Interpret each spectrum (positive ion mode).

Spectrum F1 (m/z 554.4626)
pic 89.0621 intensité 13; pic 97.1069 intensité 11; pic 113.1337 intensité 11 (C8H17+); pic 133.0557 intensité 10; pic 133.0861 intensité 41; pic 177.1110 intensité 21; pic 179.1273 intensité 9 (C8H19O4+); pic 195.1256 intensité 13; pic 221.1426 intensité 10; pic 223.1610 intensité 10; pic 259.8320 intensité 10; pic 265.1524 intensité 12; pic 299.2867 intensité 10; pic 312.3291 intensité 10; pic 327.2044 intensité 19 (C14H31O8+); pic 343.2929 intensité 10; pic 343.3221 intensité 10; pic 371.1019 intensité 9; pic 372.1154 intensité 9; pic 417.2262 intensité 10; pic 489.3404 intensité 9; pic 493.4061 intensité 11 (C27H57O7+ loss of C2H7NO); pic 533.1793 intensité 10; pic 537.4387 intensité 100 (C29H61O8+ loss of NH3); pic 538.4359 intensité 29 (C28H60NO8+ loss of CH4); pic 539.4572 intensité 22; pic 540.4371 intensité 12; pic 554.4627 intensité 88 (C29H64NO8+ precursor)
Which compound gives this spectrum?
The ion is C29H64NO8+. A better scan would help confirm this. tR 459 s.

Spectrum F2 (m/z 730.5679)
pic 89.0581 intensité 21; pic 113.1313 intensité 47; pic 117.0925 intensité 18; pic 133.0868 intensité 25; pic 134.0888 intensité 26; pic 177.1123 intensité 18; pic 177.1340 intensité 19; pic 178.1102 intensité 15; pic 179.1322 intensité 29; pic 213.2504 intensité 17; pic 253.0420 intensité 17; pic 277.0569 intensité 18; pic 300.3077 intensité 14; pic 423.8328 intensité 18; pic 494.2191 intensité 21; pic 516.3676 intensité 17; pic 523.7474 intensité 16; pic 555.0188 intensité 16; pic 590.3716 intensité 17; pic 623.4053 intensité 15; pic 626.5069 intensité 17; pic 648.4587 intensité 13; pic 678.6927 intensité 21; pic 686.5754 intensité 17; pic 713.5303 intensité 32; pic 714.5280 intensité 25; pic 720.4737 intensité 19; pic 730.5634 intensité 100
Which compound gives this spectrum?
Ion formula probably C37H80NO12+. A better scan would help confirm this. tR 454 s.

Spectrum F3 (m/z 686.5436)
pic 87.0416 intensité 8; pic 89.0619 intensité 13; pic 111.1154 intensité 7 (C8H15+); pic 117.0882 intensité 9; pic 118.0945 intensité 8; pic 133.0863 intensité 24 (C6H13O3+); pic 134.0911 intensité 7; pic 135.0931 intensité 9; pic 177.1115 intensité 9 (C8H17O4+); pic 178.1155 intensité 7; pic 211.2440 intensité 7 (C15H31+); pic 221.1403 intensité 14 (C10H21O5+); pic 222.1471 intensité 10 (C13H20NO2+); pic 223.1574 intensité 9; pic 239.1507 intensité 8 (C10H23O6+); pic 265.1712 intensité 14; pic 283.1796 intensité 14; pic 299.2836 intensité 8; pic 353.2444 intensité 12 (C24H33O2+); pic 384.7823 intensité 7; pic 422.2231 intensité 10; pic 459.2852 intensité 14 (C20H43O11+); pic 638.5723 intensité 9; pic 664.8548 intensité 7; pic 669.4070 intensité 8; pic 669.5178 intensité 25 (C35H73O11+ loss of NH3); pic 670.5178 intensité 17 (C34H72NO11+ loss of CH4); pic 686.5421 intensité 100 (C35H76NO11+ precursor)
Best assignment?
Ion formula probably C35H76NO11+. A better scan would help confirm this. tR 454 s.

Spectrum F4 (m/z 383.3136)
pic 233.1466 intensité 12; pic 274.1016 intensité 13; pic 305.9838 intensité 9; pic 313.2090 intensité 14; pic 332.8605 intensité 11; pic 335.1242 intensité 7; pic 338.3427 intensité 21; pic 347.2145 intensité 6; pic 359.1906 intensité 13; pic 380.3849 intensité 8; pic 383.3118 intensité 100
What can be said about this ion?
The ion is C21H44NaO4+. This ion alone may not settle the call. tR 464 s.

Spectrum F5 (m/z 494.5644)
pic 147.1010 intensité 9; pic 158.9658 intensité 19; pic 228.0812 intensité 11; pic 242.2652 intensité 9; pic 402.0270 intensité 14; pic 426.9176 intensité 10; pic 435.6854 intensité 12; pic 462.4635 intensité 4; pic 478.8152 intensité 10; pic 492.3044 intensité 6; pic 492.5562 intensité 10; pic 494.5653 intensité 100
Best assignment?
Ion formula probably C34H72N+. A better scan would help confirm this. tR 525 s.

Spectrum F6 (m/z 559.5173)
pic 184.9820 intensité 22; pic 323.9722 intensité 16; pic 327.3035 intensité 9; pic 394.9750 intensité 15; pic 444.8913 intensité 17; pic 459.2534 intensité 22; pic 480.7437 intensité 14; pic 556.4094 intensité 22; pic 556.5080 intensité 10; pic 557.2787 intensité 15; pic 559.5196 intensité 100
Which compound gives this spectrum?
Ion formula probably C34H68N2NaO2+. This ion alone may not settle the call. tR 531 s.

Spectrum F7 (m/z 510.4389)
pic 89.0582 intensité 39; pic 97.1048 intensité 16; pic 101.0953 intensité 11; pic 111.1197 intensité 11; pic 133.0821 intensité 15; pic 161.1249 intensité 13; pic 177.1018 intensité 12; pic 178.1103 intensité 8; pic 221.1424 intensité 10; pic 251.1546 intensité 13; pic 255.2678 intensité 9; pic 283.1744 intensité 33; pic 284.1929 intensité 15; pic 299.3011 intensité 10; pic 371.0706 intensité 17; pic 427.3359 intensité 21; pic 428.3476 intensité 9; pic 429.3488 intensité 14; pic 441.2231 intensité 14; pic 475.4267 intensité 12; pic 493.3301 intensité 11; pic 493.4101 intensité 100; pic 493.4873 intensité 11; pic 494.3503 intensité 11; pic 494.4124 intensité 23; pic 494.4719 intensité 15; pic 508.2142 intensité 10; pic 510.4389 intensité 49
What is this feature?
The ion is C27H60NO7+. A better scan would help confirm this. tR 458 s.

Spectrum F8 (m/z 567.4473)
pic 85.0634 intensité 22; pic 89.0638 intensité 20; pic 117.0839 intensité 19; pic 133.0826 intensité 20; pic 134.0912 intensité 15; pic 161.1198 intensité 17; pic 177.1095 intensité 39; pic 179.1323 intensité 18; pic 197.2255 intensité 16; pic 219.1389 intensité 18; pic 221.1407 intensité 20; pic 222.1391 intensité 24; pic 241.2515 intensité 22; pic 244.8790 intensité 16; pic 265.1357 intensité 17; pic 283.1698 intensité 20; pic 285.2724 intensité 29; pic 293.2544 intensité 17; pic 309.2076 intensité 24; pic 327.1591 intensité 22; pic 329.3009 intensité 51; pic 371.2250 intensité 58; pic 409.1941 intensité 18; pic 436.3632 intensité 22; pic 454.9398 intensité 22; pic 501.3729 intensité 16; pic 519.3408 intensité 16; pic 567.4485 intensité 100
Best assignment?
Ion formula probably C30H63O9+. A better scan would help confirm this. Much of the strong signal is not assigned to this ion. tR 439 s.

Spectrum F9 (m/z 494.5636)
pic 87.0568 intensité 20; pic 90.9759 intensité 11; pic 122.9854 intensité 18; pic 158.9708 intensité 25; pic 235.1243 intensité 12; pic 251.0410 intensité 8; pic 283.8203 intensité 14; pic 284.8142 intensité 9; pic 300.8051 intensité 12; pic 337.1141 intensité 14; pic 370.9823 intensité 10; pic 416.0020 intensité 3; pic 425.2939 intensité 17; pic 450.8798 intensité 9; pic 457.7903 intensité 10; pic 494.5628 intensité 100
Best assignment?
Ion formula probably C34H72N+. A better scan would help confirm this. Much of the strong signal is not assigned to this ion. tR 527 s.

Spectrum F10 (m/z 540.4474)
pic 89.0582 intensité 26; pic 89.0901 intensité 8; pic 91.0761 intensité 6 (C4H11O2+); pic 111.0986 intensité 7; pic 128.1557 intensité 7; pic 133.0850 intensité 33; pic 134.0958 intensité 8; pic 135.1008 intensité 7 (C6H15O3+); pic 177.1134 intensité 27; pic 221.1384 intensité 8; pic 239.1539 intensité 6; pic 241.2063 intensité 8; pic 283.1747 intensité 10 (C12H27O7+); pic 285.2777 intensité 16 (C18H37O2+); pic 327.2013 intensité 15 (C14H31O8+); pic 329.3112 intensité 6; pic 330.3112 intensité 6; pic 351.8163 intensité 7; pic 397.2298 intensité 7; pic 427.2715 intensité 7; pic 435.3638 intensité 7 (C24H51O6+); pic 458.3476 intensité 6; pic 497.3056 intensité 6; pic 523.4216 intensité 100 (C28H59O8+ loss of NH3); pic 523.5003 intensité 7; pic 524.4247 intensité 28; pic 524.8787 intensité 7; pic 540.4484 intensité 100 (C28H62NO8+ precursor)
Which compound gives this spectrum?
Ion formula probably C28H62NO8+. tR 440 s.
Structure candidates for C28H58O8 [M+NH4]+, most likely first: CCCCCCCCCCCCCCOCCOCCOCCOCCOCCOCCOCCO: 0.38 | not listed: 0.62

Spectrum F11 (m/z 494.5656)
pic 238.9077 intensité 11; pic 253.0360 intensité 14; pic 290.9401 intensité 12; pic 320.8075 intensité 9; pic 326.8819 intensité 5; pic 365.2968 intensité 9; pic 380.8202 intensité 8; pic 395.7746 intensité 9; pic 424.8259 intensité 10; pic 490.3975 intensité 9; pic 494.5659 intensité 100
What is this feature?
Ion formula probably C34H72N+. A better scan would help confirm this. tR 528 s.

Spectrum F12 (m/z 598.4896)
pic 89.0601 intensité 10; pic 97.1009 intensité 6 (C7H13+); pic 117.0861 intensité 8; pic 133.0722 intensité 14; pic 133.0867 intensité 5; pic 135.0962 intensité 7; pic 139.1515 intensité 6; pic 161.1173 intensité 5 (C8H17O3+); pic 163.1128 intensité 8 (C11H15O+); pic 177.1001 intensité 7; pic 177.1112 intensité 9; pic 177.1157 intensité 12; pic 178.1130 intensité 6; pic 221.1393 intensité 16; pic 239.1632 intensité 6 (C14H23O3+); pic 299.2977 intensité 6 (C19H39O2+); pic 300.8811 intensité 5; pic 327.1988 intensité 7; pic 338.1204 intensité 6; pic 349.2363 intensité 6; pic 371.2232 intensité 7; pic 494.4144 intensité 6; pic 580.6432 intensité 6; pic 581.4609 intensité 32 (C31H65O9+ loss of NH3); pic 581.5435 intensité 9; pic 582.4714 intensité 16; pic 583.4667 intensité 6; pic 598.4899 intensité 100 (C31H68NO9+ precursor)
Identity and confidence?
Ion formula probably C31H68NO9+. A better scan would help confirm this. tR 456 s.

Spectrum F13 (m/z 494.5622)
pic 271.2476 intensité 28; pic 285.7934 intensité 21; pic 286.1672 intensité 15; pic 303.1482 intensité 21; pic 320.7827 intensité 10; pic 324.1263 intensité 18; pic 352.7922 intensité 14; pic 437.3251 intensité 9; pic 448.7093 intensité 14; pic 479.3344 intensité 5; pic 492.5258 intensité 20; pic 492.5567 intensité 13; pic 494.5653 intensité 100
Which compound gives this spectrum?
Ion formula probably C34H72N+. A better scan would help confirm this. Much of the strong signal is not assigned to this ion. tR 491 s.

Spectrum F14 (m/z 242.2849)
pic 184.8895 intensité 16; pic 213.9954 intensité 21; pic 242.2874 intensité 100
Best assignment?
Ion formula probably C16H36N+. A better scan would help confirm this. tR 500 s.

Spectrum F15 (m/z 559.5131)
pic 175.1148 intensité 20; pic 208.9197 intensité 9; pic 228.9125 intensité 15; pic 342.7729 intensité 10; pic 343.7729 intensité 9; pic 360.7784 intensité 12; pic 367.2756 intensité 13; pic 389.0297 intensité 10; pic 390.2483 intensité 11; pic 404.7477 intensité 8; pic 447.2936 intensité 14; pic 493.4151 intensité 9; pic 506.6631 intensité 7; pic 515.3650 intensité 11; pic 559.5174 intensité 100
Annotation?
Ion formula probably C34H68N2NaO2+. This ion alone may not settle the call. tR 533 s.

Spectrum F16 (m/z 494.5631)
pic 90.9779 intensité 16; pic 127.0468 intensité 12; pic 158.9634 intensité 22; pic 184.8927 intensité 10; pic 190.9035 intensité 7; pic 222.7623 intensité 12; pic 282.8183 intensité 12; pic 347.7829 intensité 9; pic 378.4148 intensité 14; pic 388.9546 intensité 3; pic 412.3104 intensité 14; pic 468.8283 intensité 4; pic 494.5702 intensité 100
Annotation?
Ion formula probably C34H72N+. A better scan would help confirm this. tR 555 s.

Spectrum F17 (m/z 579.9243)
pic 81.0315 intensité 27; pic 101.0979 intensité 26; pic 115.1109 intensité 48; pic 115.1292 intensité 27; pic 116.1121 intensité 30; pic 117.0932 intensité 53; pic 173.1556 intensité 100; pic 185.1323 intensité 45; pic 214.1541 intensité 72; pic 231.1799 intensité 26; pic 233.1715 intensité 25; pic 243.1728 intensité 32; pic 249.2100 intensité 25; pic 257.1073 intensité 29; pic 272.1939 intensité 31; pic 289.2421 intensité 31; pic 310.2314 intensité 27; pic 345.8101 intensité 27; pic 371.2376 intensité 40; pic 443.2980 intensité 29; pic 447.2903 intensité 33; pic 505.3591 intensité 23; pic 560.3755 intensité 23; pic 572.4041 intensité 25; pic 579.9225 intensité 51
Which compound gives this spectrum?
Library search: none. No formula scored well. Fragments with one fitting formula: 173.1556 C10H21O2+, 101.0979 C6H13O+. tR 509 s.

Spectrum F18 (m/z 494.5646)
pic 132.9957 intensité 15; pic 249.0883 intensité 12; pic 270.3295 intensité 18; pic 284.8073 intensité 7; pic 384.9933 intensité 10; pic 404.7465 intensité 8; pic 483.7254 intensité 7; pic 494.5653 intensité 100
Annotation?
Ion formula probably C34H72N+. A better scan would help confirm this. tR 539 s.

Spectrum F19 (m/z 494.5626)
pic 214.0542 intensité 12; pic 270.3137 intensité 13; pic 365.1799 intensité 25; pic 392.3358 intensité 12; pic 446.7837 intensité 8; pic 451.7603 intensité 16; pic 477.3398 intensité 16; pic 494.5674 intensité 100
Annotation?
Ion formula probably C34H72N+. A better scan would help confirm this. tR 534 s.

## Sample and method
Species: Homo sapiens
MS platform: maXis
This injection: time: Week 7; material: skin swab, lower back; clinical group: healthy; method: reverse phase C18, positive ESI, Maxis Impact II
Study: Lululemon clothes study
Accession: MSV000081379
